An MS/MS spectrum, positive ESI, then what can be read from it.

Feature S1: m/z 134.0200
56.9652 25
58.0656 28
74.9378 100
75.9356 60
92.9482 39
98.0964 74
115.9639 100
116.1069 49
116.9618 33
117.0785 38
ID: No annotation. Elutes at 0.3 min.

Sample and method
Source given for the study: food fermentation metagenome
Mass spectrometer: Q Exactive
Preparation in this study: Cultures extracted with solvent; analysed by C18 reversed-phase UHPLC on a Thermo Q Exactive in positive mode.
Method: C18 RP-UHPLC positive, Q Exactive
Study: cheese cultures - Jan 2018
